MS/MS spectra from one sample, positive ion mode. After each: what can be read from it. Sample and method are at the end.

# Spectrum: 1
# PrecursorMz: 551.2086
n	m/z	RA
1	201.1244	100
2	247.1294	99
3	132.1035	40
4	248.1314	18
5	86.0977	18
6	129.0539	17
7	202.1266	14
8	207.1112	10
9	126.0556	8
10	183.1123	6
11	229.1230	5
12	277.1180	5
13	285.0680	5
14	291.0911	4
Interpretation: Small ions: 132.1035 C6H14NO2+, 86.0977 C5H12N+. Possible markers: 86.0977 (leucine or isoleucine immonium). Retention 0.8 min.

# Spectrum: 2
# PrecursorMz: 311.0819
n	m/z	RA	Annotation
1	156.0775	100	C6H10N3O2+ (C6H5NO2S lost)
2	85.0298	64	C4H5O2+
3	108.0460	50	C6H6NO+
4	156.0125	39	C6H6NO2S+ (C6H9N3O2 lost)
5	92.0504	18	C6H6N+
6	123.1172	18	C9H15+ (C3N4O4S lost)
7	311.0815	15	C12H15N4O4S+ (precursor)
8	245.1040	12	C12H13N4O2+ (H2O2S lost)
9	154.0627	11	C6H8N3O2+ (C6H7NO2S lost)
10	173.0609	11
11	218.0226	10
12	127.0528	9
13	157.0806	9
14	81.0709	8	C6H9+
Interpretation: [M+H]+ of C12H14N4O4S; best candidate, uncertain: Sulfadimethoxine, COc1cc(NS(=O)(=O)c2ccc(N)cc2)nc(OC)n1. Class: Benzene and substituted derivatives. Retention 3.9 min.
Possible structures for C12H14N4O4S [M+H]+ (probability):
Sulfadimethoxine, COc1cc(NS(=O)(=O)c2ccc(N)cc2)nc(OC)n1: 58%
sulphamoprine, COc1cc(OC)nc(NS(=O)(=O)c2ccc(N)cc2)n1: 15%
Sulfadoxine, COc1ncnc(NS(=O)(=O)c2ccc(N)cc2)c1OC: 10%
something else: 17%

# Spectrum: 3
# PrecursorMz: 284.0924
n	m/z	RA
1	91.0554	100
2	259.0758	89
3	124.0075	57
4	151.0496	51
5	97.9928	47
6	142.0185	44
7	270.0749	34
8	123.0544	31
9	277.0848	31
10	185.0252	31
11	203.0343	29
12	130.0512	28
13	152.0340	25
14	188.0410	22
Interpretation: Small ions: 130.0512 C5H8NO3+, 91.0554 C7H7+. Possible markers: 91.0554 (benzyl or tropylium). Retention 2.0 min.

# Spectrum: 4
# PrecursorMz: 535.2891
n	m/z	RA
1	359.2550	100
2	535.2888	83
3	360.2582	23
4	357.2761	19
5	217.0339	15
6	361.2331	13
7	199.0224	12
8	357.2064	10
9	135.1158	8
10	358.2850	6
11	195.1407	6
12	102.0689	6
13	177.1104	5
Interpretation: Likely formula C27H44O9 ([M+Na]+, ion C27H44NaO9+). Retention 4.8 min.

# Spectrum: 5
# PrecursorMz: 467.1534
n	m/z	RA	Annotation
1	291.1213	100	C14H20NaO5+ (C6H8O6 lost)
2	292.1244	23
3	412.2855	12
4	337.2503	8
5	319.2412	7
6	227.1454	5	C16H19O+
7	209.1139	5
8	467.1512	4	C20H28NaO11+ (precursor)
9	271.2019	4
10	371.2653	4
11	213.1637	3
12	147.1202	3
13	141.0189	3
14	229.1589	3
Interpretation: Likely formula C20H28O11 ([M+Na]+, ion C20H28NaO11+). This scan alone may not settle the call. Retention 4.8 min.
Possible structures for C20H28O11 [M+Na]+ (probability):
CC12CCC(C(=O)OC3OC(C(=O)O)C(O)C(O)C3O)C(CCC(=O)O)C1CCC2=O: 19%
something else: 81%

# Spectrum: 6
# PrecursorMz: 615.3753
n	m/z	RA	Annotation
1	385.3104	100	C26H41O2+
2	386.3144	33
3	403.3224	23	C26H43O3+
4	557.2715	17
5	367.3020	13
6	145.1025	9	C11H13+
7	213.1633	9
8	349.2901	8
9	558.2867	7
10	368.3033	7
11	239.1762	6
12	129.0918	6	C7H13O2+
13	281.2291	6	C21H29+
14	227.1813	6	C17H23+
Interpretation: Likely formula C32H54O11 ([M+H]+, ion C32H55O11+). Class: Steroids and steroid derivatives. Retention 4.8 min.

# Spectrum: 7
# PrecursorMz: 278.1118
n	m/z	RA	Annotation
1	190.0960	100	C8H13N3NaO+ (C3H4O3 lost)
2	120.0823	74	C8H10N+ (C3H7N2NaO4 lost)
3	278.1127	41	C11H17N3NaO4+ (precursor)
4	191.0810	38	C8H12N2NaO2+ (C3H5NO2 lost)
5	130.0512	26	C5H8NO3+ (C6H9N2NaO lost)
6	137.0591	17
7	236.0991	16
8	132.0657	16	C5H10NO3+ (C6H7N2NaO lost)
9	107.0496	14	C7H7O+ (C4H10N3NaO3 lost)
10	84.0483	12
11	121.0310	8
12	121.0881	8
13	175.0855	7	C8H12N2NaO+ (C3H5NO3 lost)
14	103.0560	7	C8H7+ (C3H10N3NaO4 lost)
Interpretation: Best ion formula, uncertain: C11H17N3NaO4+. Retention 0.9 min.
Possible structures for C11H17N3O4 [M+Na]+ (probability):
COc1c(CC(NC(C)=O)C(=O)O)c(C)nn1C: 41%
something else: 59%

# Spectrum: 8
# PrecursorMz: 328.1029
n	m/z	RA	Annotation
1	110.0608	100	C6H8NO+
2	152.0711	42	C8H10NO2+ (C6H8O6 lost)
3	134.0608	11	C8H8NO+ (C6H10O7 lost)
4	153.0740	10
5	113.0240	9	C5H5O3+
6	85.0297	7	C4H5O2+
7	111.0628	5
8	124.0090	5
9	149.0539	5
Interpretation: [M+H]+ of C14H17NO8; a weak lead is CC(=O)Nc1ccccc1OC1OC(C(=O)O)C(O)C(O)C1O or something close to it. Class: Organooxygen compounds. Retention 1.4 min.
Possible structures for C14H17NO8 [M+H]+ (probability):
CC(=O)Nc1ccccc1OC1OC(C(=O)O)C(O)C(O)C1O: 49%
Acetaminophen glucuronide, CC(=O)Nc1ccc(OC2OC(C(=O)O)C(O)C(O)C2O)cc1: 11%
CC(=O)Nc1ccc(OC(=O)C2OC(O)C(O)C(O)C2O)cc1: 4%
something else: 36%

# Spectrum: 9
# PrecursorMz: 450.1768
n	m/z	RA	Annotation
1	274.1437	100	C16H20NO3+ (C6H8O6 lost)
2	189.0549	63	C11H9O3+
3	278.1750	41
4	275.1481	27
5	190.0592	12
6	86.0977	11	C5H12N+
7	152.1103	7
8	161.0595	6	C10H9O2+
9	123.0458	5	C7H7O2+
10	137.0607	4	C8H9O2+
11	180.1029	4	C10H14NO2+
12	168.1409	4
13	276.1548	4
14	147.0793	4
Interpretation: Likely formula C22H27NO9 ([M+H]+, ion C22H28NO9+). This scan alone may not settle the call. Retention 3.9 min.
Possible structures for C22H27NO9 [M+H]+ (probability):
O=C(O)C1OC(Oc2cc(C=CC=CC(=O)N3CCCCC3)ccc2O)C(O)C(O)C1O: 16%
O=C(O)C1OC(Oc2ccc(C=CC=CC(=O)N3CCCCC3)cc2O)C(O)C(O)C1O (in silico): 6%
something else: 78%

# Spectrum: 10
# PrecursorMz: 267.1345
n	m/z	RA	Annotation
1	134.0974	100	C9H12N+ (C4H7NO4 lost)
2	161.1079	22	C10H13N2+ (C3H6O4 lost)
3	162.0927	20	C10H12NO+ (C3H7NO3 lost)
4	135.1000	11
5	197.1290	8	C10H17N2O2+ (C3H2O2 lost)
6	191.0708	4	C11H11O3+ (C2H8N2O lost)
7	84.0826	4
8	163.0789	4
9	130.0883	3
Interpretation: Likely formula C13H18N2O4 ([M+H]+, ion C13H19N2O4+). Class: Carboxylic acids and derivatives. This scan alone may not settle the call. Retention 3.3 min.
Possible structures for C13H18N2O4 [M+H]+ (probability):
CC(=O)NC(CCCCn1cccc1C=O)C(=O)O (in silico): 18%
something else: 82%

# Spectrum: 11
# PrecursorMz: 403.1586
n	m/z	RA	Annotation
1	227.1270	100	C10H20NaO4+ (C6H8O6 lost)
2	149.0959	26
3	403.1570	13	C16H28NaO10+ (precursor)
4	228.1278	13
5	231.1153	12
6	147.1193	7
7	135.1177	5	C10H15+
8	150.0996	5
9	121.0778	5
10	141.0193	5	C6H5O4+
11	123.1190	4
12	263.1235	4
13	133.1021	4	C10H13+
14	209.1525	4	C11H22NaO2+ (C5H6O8 lost)
Interpretation: Likely formula C16H28O10 ([M+Na]+, ion C16H28NaO10+). Retention 3.3 min.

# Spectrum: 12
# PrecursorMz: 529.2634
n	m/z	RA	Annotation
1	353.2295	100	C18H34NaO5+ (C6H8O6 lost)
2	354.2346	22
3	299.2349	5	C19H32NaO+
4	357.2403	4
5	527.1902	3
6	322.2755	3
7	351.2178	3
8	357.2039	3
9	354.1717	3
10	355.2386	3
11	281.2233	2
Interpretation: Best ion formula, uncertain: C24H42NaO11+. Another ion of the same compound would help confirm this. Retention 4.5 min.

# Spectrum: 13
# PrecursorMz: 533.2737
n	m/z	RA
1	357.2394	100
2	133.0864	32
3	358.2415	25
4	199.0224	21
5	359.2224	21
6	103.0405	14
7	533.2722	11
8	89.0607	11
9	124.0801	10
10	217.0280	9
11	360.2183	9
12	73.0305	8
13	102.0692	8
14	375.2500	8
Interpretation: Likely formula C27H42O9 ([M+Na]+, ion C27H42NaO9+). Retention 5.0 min.

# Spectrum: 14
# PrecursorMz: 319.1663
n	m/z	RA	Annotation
1	130.0662	100	C9H8N+ (C8H15NO4 lost)
2	85.0299	32	C4H5O2+
3	176.0716	12	C10H10NO2+ (C7H13NO2 lost)
4	131.0697	10
5	319.1651	9	C17H23N2O4+ (precursor)
6	144.1014	7
7	260.0930	5	C14H14NO4+ (C3H9N lost)
Interpretation: [M+H]+ of C17H22N2O4; best candidate, uncertain: C[N+](C)(C)CC(CC(=O)[O-])OC(=O)Cc1c[nH]c2ccccc12. Class: Indoles and derivatives. Retention 3.0 min.
Possible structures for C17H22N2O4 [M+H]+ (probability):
C[N+](C)(C)CC(CC(=O)[O-])OC(=O)Cc1c[nH]c2ccccc12: 64%
something else: 36%

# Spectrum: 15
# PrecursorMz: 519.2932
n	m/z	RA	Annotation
1	199.0223	100	C6H8NaO6+
2	519.2928	55	C27H44NaO8+ (precursor)
3	217.0331	24	C6H10NaO7+
4	163.0009	15	C6H4NaO4+
5	285.2579	12
6	189.1634	8
7	175.1493	8	C13H19+
8	200.0247	7
9	517.2527	6
10	149.1318	6
11	181.0129	5	C6H6NaO5+
12	286.2637	4
13	157.0122	4	C4H6NaO5+
14	232.9966	4
Interpretation: Likely Pregnanediol glucuronide, CC(O)C1CCC2C3CCC4CC(OC5OC(C(=O)O)C(O)C(O)C5O)CCC4(C)C3CCC12C or a close isomer (C27H44O8, [M+Na]+). Class: Steroids and steroid derivatives. Retention 5.1 min.
Possible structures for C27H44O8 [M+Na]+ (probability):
Pregnanediol glucuronide, CC(O)C1CCC2C3CCC4CC(OC5OC(C(=O)O)C(O)C(O)C5O)CCC4(C)C3CCC12C: 72%
something else: 28%

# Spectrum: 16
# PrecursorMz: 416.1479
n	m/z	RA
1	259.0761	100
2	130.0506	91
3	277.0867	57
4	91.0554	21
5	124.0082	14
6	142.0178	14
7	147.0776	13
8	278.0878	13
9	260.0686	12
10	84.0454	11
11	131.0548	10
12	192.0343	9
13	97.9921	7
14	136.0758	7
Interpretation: Small ions: 130.0506 C5H8NO3+, 91.0554 C7H7+, 84.0454 C4H6NO+. Possible markers: 91.0554 (benzyl or tropylium). Retention 2.0 min.

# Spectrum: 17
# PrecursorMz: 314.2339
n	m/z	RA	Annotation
1	85.0296	100	C4H5O2+
2	314.2314	28	C17H32NO4+ (precursor)
3	144.1034	14	C7H14NO2+ (C10H18O2 lost)
4	255.1578	13
5	149.0591	10
6	109.1040	9
7	105.0697	6	C8H9+
8	119.0864	5	C9H11+ (C8H21NO4 lost)
9	83.0878	5
10	145.1075	5
11	147.1149	4
12	98.9755	4
13	86.0331	4
14	95.0893	4
Interpretation: Ion formula C17H32NO4+; adduct and structure open. Class: Fatty Acyls. This scan alone may not settle the call. Retention 4.5 min.

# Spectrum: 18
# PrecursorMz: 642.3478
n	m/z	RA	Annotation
1	430.2953	100
2	412.2848	70
3	337.2537	35	C24H33O+
4	400.2837	26
5	413.2863	25
6	355.2652	20	C24H35O2+
7	431.2964	18
8	319.2388	16
9	448.3069	14	C26H42NO5+ (C6H10O7 lost)
10	338.2584	11
11	158.0829	9	C7H12NO3+
12	227.1447	8	C16H19O+
13	401.2862	8
14	320.2450	8
Interpretation: [M+H]+ of C32H51NO12; a weak lead is CC(CCC(=O)NCC(=O)O)C1CCC2C3C(O)CC4CC(OC5OC(C(=O)O)C(O)C(O)C5O)CCC4(C)C3CC(O)C12C or something close to it. Retention 4.4 min.
Possible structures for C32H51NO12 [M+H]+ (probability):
CC(CCC(=O)NCC(=O)O)C1CCC2C3C(O)CC4CC(OC5OC(C(=O)O)C(O)C(O)C5O)CCC4(C)C3CC(O)C12C: 18%
CC(CCC(=O)NCC(=O)O)C1CCC2C3CCC4CC(OC5OC(C(=O)O)C(O)C(O)C5O)CC(O)C4(C)C3CC(O)C12C: 8%
CC(CCC(=O)NCC(=O)O)C1CCC2C3C(O)C(OC4OC(C(=O)O)C(O)C(O)C4O)C4CC(O)CCC4(C)C3CCC12C (in silico): 3%
something else: 71%

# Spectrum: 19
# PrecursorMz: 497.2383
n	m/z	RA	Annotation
1	257.1910	100	C18H25O+
2	285.1855	53	C19H25O2+
3	239.1803	37	C18H23+
4	227.1433	35	C16H19O+
5	199.1488	34	C15H19+
6	303.1958	33	C19H27O3+ (C6H10O7 lost)
7	258.1963	24
8	494.2691	16
9	117.0701	14	C9H9+
10	245.1541	13	C16H21O2+
11	159.1174	12	C12H15+
12	286.1876	11
13	240.1832	11
14	267.1764	10	C19H23O+
Interpretation: Likely formula C25H36O10 ([M+H]+, ion C25H37O10+). Retention 3.9 min.

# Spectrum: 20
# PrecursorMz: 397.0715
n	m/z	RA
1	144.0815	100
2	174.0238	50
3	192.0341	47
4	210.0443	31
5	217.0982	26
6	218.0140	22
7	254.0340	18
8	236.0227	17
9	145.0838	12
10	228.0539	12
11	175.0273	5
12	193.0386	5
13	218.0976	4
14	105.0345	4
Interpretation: Candidate ion formulas, none certain: C16H17N2O8S+ 0.40. Small ions: 144.0815 C10H10N+. Retention 1.7 min.

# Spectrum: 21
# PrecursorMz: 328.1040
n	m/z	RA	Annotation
1	110.0613	100	C6H8NO+
2	152.0712	49	C8H10NO2+ (C6H8O6 lost)
3	134.0614	21	C8H8NO+ (C6H10O7 lost)
4	111.0643	7
5	146.0621	7	C9H8NO+ (C5H10O7 lost)
6	113.0288	6
7	150.0573	6
8	85.0308	5
9	71.0123	4	C3H3O2+
Interpretation: [M+H]+ of C14H17NO8; a weak lead is CC(=O)Nc1ccccc1OC1OC(C(=O)O)C(O)C(O)C1O or something close to it. Retention 1.5 min.
Possible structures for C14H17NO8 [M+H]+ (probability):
CC(=O)Nc1ccccc1OC1OC(C(=O)O)C(O)C(O)C1O: 49%
Acetaminophen glucuronide, CC(=O)Nc1ccc(OC2OC(C(=O)O)C(O)C(O)C2O)cc1: 11%
CC(=O)Nc1ccc(OC(=O)C2OC(O)C(O)C(O)C2O)cc1: 4%
something else: 36%

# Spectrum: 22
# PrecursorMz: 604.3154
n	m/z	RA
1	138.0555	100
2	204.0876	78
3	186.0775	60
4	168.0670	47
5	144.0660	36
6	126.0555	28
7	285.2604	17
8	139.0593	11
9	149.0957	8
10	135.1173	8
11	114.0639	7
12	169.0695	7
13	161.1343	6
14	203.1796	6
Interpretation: Candidate ion formulas, none certain: C27H51NNaO10S+ 0.13. Small ions: 161.1343 C12H17+, 144.0660 C6H10NO3+, 135.1173 C10H15+. Retention 3.9 min.

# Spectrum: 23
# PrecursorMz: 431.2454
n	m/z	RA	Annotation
1	255.2122	100	C19H27+ (C6H8O6 lost)
2	161.1344	49	C12H17+
3	145.1030	48	C11H13+
4	147.1180	34	C11H15+
5	159.1187	24	C12H15+
6	256.2140	22
7	173.1358	17
8	95.0888	10
9	149.1360	10
10	131.0884	10
11	133.1025	9	C10H13+
12	107.0876	9
13	273.2232	9	C19H29O+ (C6H6O5 lost)
14	105.0749	9
Interpretation: Likely Androsterone glucuronide, CC12CCC3C(CCC4CC(OC5OC(C(=O)O)C(O)C(O)C5O)CCC43C)C1CCC2=O or a close isomer (C25H38O8, [M+H-2H2O]+). Class: Steroids and steroid derivatives. Retention 4.9 min.
Possible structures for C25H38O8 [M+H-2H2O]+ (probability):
Androsterone glucuronide, CC12CCC3C(CCC4CC(OC5OC(C(=O)O)C(O)C(O)C5O)CCC43C)C1CCC2=O: 82%
5alpha-dihydrotestosterone 17-O-(beta-glucuronate), CC12CCC(=O)CC1CCC1C2CCC2(C)C(OC3OC(C(=O)O)C(O)C(O)C3O)CCC12: 6%
something else: 12%

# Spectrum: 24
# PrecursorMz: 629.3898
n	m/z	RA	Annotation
1	399.3270	100	C27H43O2+
2	381.3156	77
3	400.3302	29
4	253.1946	28
5	414.3005	21
6	417.3375	21	C27H45O3+
7	382.3193	20
8	215.1824	13	C16H23+
9	201.1662	11	C15H21+
10	255.2114	11	C19H27+
11	281.2266	10	C21H29+
12	415.3023	9
13	141.0202	9	C6H5O4+
14	363.3042	9
Interpretation: Likely formula C33H56O11 ([M+H]+, ion C33H57O11+). This scan alone may not settle the call. Retention 4.8 min.

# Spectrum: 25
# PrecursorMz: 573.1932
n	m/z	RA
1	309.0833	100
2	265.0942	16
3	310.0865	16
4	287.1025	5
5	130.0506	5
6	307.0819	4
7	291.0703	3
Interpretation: Candidate ion formulas, none certain: C24H33N2O14+ 0.13. Retention 2.1 min.

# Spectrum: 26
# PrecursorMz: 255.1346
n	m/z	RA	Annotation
1	148.1127	100	C10H14N+ (C2H5NO4 lost)
2	175.1240	25	C11H15N2+ (CH4O4 lost)
3	158.0979	12	C11H12N+ (CH7NO4 lost)
4	84.0820	10	C5H10N+ (C7H9NO4 lost)
5	133.0889	9
6	120.0814	8	C8H10N+ (C4H9NO4 lost)
7	149.1156	6
8	176.1072	6	C11H14NO+ (CH5NO3 lost)
9	143.0729	6
10	146.0964	6	C10H12N+ (C2H7NO4 lost)
11	122.0611	5	C7H8NO+ (C5H11NO3 lost)
12	134.0960	4
13	108.0439	4
14	132.0811	4
Interpretation: Likely formula C12H18N2O4 ([M+H]+, ion C12H19N2O4+). Retention 0.8 min.
Possible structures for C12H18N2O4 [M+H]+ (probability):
pyrraline, NC(CCCCn1c(C=O)ccc1CO)C(=O)O: 30%
something else: 70%

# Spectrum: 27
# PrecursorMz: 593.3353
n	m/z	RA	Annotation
1	180.1032	100	C10H14NO2+
2	303.1711	52	C17H23N2O3+
3	343.1663	21	C19H23N2O4+
4	304.1728	15
5	344.1736	11
6	468.2475	7
7	181.1056	7
8	124.0763	5	C7H10NO+
9	469.2434	3
10	345.1770	3
11	164.0746	3
12	415.2817	2
13	182.1085	2
Interpretation: [M+H]+ of C33H44N4O6; best candidate, uncertain: Urobilinogen, CCC1=C(C)C(Cc2[nH]c(Cc3[nH]c(CC4NC(=O)C(C)=C4CC)c(C)c3CCC(=O)O)c(CCC(=O)O)c2C)NC1=O. Class: Tetrapyrroles and derivatives. Retention 5.3 min.
Possible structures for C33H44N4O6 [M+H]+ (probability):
Urobilinogen, CCC1=C(C)C(Cc2[nH]c(Cc3[nH]c(CC4NC(=O)C(C)=C4CC)c(C)c3CCC(=O)O)c(CCC(=O)O)c2C)NC1=O: 69%
CCC1=C(C)C(Cc2[nH]c(Cc3[nH]c(CC4NC(=O)C(CC)=C4C)c(C)c3CCC(=O)O)c(CCC(=O)O)c2C)NC1=O: 6%
something else: 25%

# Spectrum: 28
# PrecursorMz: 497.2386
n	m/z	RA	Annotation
1	257.1905	100	C18H25O+
2	285.1848	51	C19H25O2+
3	303.1971	39	C19H27O3+ (C6H10O7 lost)
4	199.1488	34	C15H19+
5	239.1803	31	C18H23+
6	227.1431	26	C16H19O+
7	258.1940	22
8	323.1832	12
9	245.1539	12	C16H21O2+
10	286.1900	12
11	117.0720	11
12	159.1171	11	C12H15+
13	320.1869	10
14	143.0865	9	C11H11+
Interpretation: Likely formula C25H36O10 ([M+H]+, ion C25H37O10+). Retention 3.6 min.

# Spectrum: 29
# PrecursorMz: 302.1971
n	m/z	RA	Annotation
1	81.0708	100	C6H9+
2	159.0927	81
3	302.1973	49	C15H28NO5+ (precursor)
4	99.0813	45	C6H11O+
5	132.0820	43	C9H10N+ (C6H18O5 lost)
6	170.0627	30
7	85.0302	23	C4H5O2+
8	130.0650	13	C9H8N+ (C6H20O5 lost)
9	144.1025	13	C7H14NO2+ (C8H14O3 lost)
10	243.1220	12
11	144.0829	12	C10H10N+ (C5H18O5 lost)
12	285.1223	9
13	142.0656	8	C10H8N+ (C5H20O5 lost)
14	225.1125	7	C12H17O4+ (C3H11NO lost)
Interpretation: Likely formula C15H27NO5 ([M+H]+, ion C15H28NO5+). This scan alone may not settle the call. Retention 2.8 min.
Possible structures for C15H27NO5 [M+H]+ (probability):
CC1CCCC(CC(=O)OC(CC(=O)[O-])C[N+](C)(C)C)O1 (in silico): 11%
CCC1CCC(CC(=O)OC(CC(=O)[O-])C[N+](C)(C)C)O1 (in silico): 3%
something else: 86%

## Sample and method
Organism: Homo sapiens
Instrument: maXis
Study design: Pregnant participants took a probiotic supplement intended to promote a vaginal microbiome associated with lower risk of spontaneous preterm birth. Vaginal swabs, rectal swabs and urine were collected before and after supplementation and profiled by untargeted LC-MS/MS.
Run details: clinical group: pregnant; material: urine; method: C18 RP-UHPLC, positive, Bruker maXis Impact; treatment: before probiotic supplement
Dataset: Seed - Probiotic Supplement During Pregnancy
Keywords: vaginal swabs, rectal swabs, urine, probiotic, pregnant
